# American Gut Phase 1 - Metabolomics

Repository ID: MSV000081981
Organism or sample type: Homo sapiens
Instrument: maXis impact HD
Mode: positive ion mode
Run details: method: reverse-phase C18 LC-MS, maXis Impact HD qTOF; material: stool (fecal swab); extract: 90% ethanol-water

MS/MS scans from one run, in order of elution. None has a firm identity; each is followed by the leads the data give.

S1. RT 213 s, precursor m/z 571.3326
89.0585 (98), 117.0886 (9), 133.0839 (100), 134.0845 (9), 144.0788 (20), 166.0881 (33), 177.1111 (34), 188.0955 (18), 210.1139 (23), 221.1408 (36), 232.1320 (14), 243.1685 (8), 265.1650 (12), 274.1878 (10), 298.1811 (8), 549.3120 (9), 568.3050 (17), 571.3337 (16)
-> Best ion formula, uncertain: C26H51O13+. This ion alone may not settle the call.

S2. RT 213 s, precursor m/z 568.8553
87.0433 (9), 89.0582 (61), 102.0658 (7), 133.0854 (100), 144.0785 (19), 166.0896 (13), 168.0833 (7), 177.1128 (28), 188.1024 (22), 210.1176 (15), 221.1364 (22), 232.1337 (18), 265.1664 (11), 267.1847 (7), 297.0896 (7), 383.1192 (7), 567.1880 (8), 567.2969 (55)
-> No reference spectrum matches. No formula scored well. Fragments with one fitting formula: 102.0658 C3H8N3O+, 87.0433 C4H7O2+.

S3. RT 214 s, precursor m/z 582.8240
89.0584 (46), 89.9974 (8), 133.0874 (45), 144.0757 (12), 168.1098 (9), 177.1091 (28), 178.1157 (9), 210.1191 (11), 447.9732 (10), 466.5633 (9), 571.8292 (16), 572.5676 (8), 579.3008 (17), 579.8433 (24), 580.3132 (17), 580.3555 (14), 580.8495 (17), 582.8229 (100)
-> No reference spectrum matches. No formula scored well. Fragments with one fitting formula: 144.0757 C5H10N3O2+.
